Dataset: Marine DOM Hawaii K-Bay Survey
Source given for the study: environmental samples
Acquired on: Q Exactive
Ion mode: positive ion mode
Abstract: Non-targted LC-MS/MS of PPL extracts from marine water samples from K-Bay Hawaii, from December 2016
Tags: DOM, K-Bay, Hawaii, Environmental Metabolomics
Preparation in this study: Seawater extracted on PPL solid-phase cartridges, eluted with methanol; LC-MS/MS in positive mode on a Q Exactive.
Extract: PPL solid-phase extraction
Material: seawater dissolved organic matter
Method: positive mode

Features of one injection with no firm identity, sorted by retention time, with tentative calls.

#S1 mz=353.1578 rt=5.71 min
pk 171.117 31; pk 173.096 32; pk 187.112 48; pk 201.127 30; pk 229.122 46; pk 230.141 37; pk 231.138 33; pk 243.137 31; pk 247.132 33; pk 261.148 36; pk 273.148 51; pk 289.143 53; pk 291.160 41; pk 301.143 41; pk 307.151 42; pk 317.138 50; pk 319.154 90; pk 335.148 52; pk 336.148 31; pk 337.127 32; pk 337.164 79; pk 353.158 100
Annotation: Likely calcium adduct ion: CaC12H29N2O7+.

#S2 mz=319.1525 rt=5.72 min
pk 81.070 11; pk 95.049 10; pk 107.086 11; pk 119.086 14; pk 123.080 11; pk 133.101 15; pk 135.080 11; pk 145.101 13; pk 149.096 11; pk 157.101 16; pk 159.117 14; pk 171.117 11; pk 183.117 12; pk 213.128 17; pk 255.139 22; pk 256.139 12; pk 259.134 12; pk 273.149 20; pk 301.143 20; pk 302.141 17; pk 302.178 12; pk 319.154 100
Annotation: Fragments with one fitting formula: 171.117 C13H15+, 159.117 C12H15+, 157.101 C12H13+, 145.101 C11H13+, 133.101 C10H13+, 119.086 C9H11+, 107.086 C8H11+, 81.070 C6H9+. No confident formula. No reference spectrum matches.

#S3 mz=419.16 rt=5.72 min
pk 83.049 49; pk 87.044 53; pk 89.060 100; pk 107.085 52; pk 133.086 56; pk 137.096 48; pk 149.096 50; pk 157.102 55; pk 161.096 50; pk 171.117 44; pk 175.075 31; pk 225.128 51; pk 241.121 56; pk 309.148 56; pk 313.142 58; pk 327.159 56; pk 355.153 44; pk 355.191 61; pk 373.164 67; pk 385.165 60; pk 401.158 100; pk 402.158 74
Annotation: Fragments with one fitting formula: 171.117 C13H15+, 157.102 C12H13+, 107.085 C8H11+, 89.060 C4H9O2+, 87.044 C4H7O2+. Possible markers: 89.060 (polyethylene glycol unit). No confident formula. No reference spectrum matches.

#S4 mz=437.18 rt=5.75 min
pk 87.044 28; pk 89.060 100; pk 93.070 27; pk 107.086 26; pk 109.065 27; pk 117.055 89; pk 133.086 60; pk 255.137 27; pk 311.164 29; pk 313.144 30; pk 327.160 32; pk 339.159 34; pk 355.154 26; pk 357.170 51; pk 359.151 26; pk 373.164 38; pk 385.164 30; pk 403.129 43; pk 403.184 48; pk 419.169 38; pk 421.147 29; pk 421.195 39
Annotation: Fragments with one fitting formula: 117.055 C5H9O3+, 107.086 C8H11+, 93.070 C7H9+, 89.060 C4H9O2+, 87.044 C4H7O2+. Possible markers: 89.060 (polyethylene glycol unit). No confident formula. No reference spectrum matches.

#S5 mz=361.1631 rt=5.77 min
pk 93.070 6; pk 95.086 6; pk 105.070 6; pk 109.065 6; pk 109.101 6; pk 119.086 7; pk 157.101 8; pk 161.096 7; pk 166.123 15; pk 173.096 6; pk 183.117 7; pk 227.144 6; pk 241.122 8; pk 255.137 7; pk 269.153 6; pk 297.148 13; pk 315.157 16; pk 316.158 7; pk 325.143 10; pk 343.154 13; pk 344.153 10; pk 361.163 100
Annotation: Fragments with one fitting formula: 157.101 C12H13+, 119.086 C9H11+, 109.101 C8H13+, 105.070 C8H9+, 95.086 C7H11+, 93.070 C7H9+. No confident formula. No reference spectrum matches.

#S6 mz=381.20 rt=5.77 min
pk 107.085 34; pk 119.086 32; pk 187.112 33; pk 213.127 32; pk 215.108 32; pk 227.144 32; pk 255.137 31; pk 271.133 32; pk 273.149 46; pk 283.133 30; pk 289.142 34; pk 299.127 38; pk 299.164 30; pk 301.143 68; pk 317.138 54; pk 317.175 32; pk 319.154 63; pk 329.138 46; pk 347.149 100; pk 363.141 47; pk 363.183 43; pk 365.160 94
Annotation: Fragments with one fitting formula: 119.086 C9H11+, 107.085 C8H11+. No confident formula. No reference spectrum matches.

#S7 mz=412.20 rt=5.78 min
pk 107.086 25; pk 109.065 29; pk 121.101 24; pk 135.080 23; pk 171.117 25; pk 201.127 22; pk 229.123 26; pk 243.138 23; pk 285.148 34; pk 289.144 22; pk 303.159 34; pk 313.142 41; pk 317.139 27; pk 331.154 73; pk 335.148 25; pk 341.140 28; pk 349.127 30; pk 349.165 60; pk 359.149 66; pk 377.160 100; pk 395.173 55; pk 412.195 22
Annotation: Fragments with one fitting formula: 171.117 C13H15+, 121.101 C9H13+, 107.086 C8H11+. No confident formula. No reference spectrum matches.

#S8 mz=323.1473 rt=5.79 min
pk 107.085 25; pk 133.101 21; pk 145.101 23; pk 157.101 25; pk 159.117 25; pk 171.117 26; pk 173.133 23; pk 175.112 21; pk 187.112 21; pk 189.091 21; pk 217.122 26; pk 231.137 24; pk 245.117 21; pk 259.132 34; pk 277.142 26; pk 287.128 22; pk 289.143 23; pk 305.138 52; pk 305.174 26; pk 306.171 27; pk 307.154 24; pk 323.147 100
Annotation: Fragments with one fitting formula: 173.133 C13H17+, 171.117 C13H15+, 159.117 C12H15+, 157.101 C12H13+, 145.101 C11H13+, 133.101 C10H13+, 107.085 C8H11+. No confident formula. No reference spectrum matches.

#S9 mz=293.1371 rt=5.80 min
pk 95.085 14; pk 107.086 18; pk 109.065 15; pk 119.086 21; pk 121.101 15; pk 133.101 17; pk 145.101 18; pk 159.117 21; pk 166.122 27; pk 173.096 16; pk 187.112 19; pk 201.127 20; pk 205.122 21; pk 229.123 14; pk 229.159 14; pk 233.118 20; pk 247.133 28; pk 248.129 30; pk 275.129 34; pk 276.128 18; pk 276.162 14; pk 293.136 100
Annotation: Fragments with one fitting formula: 159.117 C12H15+, 145.101 C11H13+, 133.101 C10H13+, 121.101 C9H13+, 119.086 C9H11+, 107.086 C8H11+, 95.085 C7H11+. No confident formula. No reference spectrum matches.

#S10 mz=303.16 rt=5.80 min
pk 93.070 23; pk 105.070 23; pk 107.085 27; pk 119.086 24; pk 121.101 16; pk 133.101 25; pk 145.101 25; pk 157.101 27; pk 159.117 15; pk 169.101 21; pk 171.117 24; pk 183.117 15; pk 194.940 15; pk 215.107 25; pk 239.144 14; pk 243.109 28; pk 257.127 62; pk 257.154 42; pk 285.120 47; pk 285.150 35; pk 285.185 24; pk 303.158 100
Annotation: Fragments with one fitting formula: 171.117 C13H15+, 169.101 C13H13+, 159.117 C12H15+, 157.101 C12H13+, 145.101 C11H13+, 133.101 C10H13+, 121.101 C9H13+, 119.086 C9H11+, 107.085 C8H11+, 105.070 C8H9+, 93.070 C7H9+. No confident formula. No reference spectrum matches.

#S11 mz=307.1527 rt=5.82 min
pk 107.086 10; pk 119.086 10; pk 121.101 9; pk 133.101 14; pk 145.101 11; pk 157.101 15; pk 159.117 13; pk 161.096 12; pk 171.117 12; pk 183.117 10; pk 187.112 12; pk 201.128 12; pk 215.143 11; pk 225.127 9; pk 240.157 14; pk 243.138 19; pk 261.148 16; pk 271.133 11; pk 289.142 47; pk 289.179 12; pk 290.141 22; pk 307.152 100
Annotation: Fragments with one fitting formula: 171.117 C13H15+, 159.117 C12H15+, 157.101 C12H13+, 145.101 C11H13+, 133.101 C10H13+, 121.101 C9H13+, 119.086 C9H11+, 107.086 C8H11+. No confident formula. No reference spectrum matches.

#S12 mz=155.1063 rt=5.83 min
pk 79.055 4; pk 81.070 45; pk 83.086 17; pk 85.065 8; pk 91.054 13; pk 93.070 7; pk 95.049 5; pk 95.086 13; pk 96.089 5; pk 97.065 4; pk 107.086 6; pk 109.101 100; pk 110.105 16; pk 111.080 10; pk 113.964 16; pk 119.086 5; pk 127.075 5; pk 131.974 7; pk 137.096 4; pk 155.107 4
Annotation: Fragments with one fitting formula: 109.101 C8H13+, 107.086 C8H11+, 95.086 C7H11+, 93.070 C7H9+, 83.086 C6H11+, 81.070 C6H9+. No confident formula. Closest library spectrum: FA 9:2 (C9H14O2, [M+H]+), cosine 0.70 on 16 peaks; too weak to name it.

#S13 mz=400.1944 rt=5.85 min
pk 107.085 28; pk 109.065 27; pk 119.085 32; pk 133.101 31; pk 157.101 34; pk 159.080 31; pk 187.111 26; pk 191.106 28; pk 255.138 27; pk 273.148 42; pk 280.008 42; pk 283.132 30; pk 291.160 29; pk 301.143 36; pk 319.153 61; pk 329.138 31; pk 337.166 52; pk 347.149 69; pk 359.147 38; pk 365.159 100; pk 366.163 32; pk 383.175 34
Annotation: Fragments with one fitting formula: 157.101 C12H13+, 133.101 C10H13+, 119.085 C9H11+, 107.085 C8H11+. No confident formula. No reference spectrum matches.

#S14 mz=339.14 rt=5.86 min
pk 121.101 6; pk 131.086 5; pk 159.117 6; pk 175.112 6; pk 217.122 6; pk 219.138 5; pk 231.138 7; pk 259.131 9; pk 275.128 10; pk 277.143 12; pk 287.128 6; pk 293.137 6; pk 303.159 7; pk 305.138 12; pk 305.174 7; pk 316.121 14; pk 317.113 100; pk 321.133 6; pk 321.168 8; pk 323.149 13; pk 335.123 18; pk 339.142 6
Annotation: Fragments with one fitting formula: 159.117 C12H15+, 131.086 C10H11+, 121.101 C9H13+. No confident formula. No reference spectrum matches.

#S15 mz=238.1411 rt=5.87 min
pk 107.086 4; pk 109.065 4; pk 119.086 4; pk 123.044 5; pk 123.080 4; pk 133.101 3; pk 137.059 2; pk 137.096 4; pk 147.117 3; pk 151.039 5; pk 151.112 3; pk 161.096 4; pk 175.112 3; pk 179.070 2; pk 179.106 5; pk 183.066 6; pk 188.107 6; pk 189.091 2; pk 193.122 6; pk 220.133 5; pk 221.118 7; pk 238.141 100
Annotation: No confident formula. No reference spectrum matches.
